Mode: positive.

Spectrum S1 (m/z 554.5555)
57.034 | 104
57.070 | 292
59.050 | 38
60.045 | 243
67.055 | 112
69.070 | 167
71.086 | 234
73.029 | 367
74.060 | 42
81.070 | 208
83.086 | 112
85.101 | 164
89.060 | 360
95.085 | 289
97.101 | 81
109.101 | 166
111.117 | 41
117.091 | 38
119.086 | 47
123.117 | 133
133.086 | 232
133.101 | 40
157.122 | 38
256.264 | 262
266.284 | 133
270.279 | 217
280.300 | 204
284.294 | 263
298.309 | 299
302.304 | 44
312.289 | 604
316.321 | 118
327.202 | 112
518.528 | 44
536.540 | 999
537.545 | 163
By mass alone: 123.117 C9H15+, 109.101 C8H13+, 97.101 C7H13+, 95.085 C7H11+, 89.060 C4H9O2+, 85.101 C6H13+, 83.086 C6H11+, 81.070 C6H9+, 73.029 C3H5O2+, 71.086 C5H11+, 69.070 C5H9+, 67.055 C5H7+, 60.045 C2H6NO+, 57.070 C4H9+, 57.034 C3H5O+. Commonly read as 89.060 (polyethylene glycol unit), though other structures fit. It comes off at 6.7 min.

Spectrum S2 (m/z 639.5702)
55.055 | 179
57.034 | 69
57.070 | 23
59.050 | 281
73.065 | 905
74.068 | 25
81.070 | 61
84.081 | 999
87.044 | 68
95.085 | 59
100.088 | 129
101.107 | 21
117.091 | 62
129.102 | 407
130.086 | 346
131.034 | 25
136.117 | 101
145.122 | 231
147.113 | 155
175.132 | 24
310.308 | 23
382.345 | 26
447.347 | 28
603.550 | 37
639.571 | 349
Tentative composition C38H75N2O5+. This scan alone may not settle the call. It comes off at 6.9 min.
Peaks:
639.571: C38H75N2O5+ precursor
147.113: C6H15N2O2+
145.122: C8H17O2+
130.086: C6H12NO2+
129.102: C6H13N2O+
117.091: C6H13O2+
95.085: C7H11+
87.044: C4H7O2+
84.081: C5H10N+
81.070: C6H9+
73.065: C4H9O+
59.050: C3H7O+
57.034: C3H5O+
55.055: C4H7+

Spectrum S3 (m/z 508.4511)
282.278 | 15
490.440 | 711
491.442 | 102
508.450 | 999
[M+H]+ of C35H57NO; best candidate, uncertain: CC(C)CCCC(C)C1CCC2C3CCC4CC(NCC(O)c5ccccc5)CCC4(C)C3CCC12C. It comes off at 7.0 min.
Peaks:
508.450: C35H58NO+ precursor
490.440: C35H56N+ loss of H2O
Chance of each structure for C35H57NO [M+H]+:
CC(C)CCCC(C)C1CCC2C3CCC4CC(NCC(O)c5ccccc5)CCC4(C)C3CCC12C (0.56)
not listed (0.44)

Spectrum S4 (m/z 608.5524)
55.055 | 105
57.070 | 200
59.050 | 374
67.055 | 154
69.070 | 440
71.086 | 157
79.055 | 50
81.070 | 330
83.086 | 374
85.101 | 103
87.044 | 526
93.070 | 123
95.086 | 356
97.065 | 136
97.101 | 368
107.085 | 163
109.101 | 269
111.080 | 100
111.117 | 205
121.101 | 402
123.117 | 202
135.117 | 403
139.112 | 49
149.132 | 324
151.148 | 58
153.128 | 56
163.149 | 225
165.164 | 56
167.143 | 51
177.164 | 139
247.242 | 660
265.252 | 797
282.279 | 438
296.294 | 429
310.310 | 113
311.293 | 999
By mass alone: 165.164 C12H21+, 163.149 C12H19+, 151.148 C11H19+, 149.132 C11H17+, 135.117 C10H15+, 123.117 C9H15+, 111.117 C8H15+, 109.101 C8H13+, 107.085 C8H11+, 97.101 C7H13+, 95.086 C7H11+, 93.070 C7H9+, 87.044 C4H7O2+, 85.101 C6H13+, 83.086 C6H11+, 81.070 C6H9+, 79.055 C6H7+, 71.086 C5H11+, 69.070 C5H9+, 67.055 C5H7+, 59.050 C3H7O+, 57.070 C4H9+, 55.055 C4H7+. Ranked ion formulas (unconfirmed): C38H75NO2P+ 0.26. It comes off at 7.6 min.

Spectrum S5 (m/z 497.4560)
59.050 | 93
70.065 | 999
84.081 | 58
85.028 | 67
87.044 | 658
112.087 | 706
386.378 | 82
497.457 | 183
By mass alone: 87.044 C4H7O2+, 85.028 C4H5O2+, 84.081 C5H10N+, 70.065 C4H8N+, 59.050 C3H7O+. Commonly read as 70.065 (proline immonium), though other structures fit. It comes off at 7.7 min.

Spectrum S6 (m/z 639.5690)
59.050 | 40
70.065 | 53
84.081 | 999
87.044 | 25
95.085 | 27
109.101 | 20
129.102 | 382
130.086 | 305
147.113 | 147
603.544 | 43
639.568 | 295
Ion C38H75N2O5+, likely [M+H]+ of C38H74N2O5; structure open. It comes off at 7.7 min.
Peaks:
639.568: C38H75N2O5+ precursor
603.544: C38H71N2O3+ loss of 2 H2O
147.113: C6H15N2O2+
130.086: C6H12NO2+
129.102: C6H13N2O+
84.081: C5H10N+
70.065: C4H8N+
59.050: C3H7O+
Chance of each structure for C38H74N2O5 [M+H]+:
CCCCCCCCCCCCCCCC(=O)OC(CCCCCCCCCCCCC)CC(=O)NC(CCCCN)C(=O)O (in silico) (0.06)
NCCCCC(NC(=O)CCCCCCCCCCCCCCCCCCCCCCCCCCCCCCC(=O)O)C(=O)O (in silico) (0.04)
not listed (0.90)

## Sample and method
Organism: Homo sapiens
Instrument: Q Exactive
Preparation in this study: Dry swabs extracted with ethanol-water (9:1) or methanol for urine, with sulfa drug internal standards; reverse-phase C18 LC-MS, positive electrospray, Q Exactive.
Extract: ethanol-water (9:1)
Material: anal region
Method: C18 positive ESI, Q Exactive
Clinical group: healthy
Data set: Amerindians UrbanizationGradient
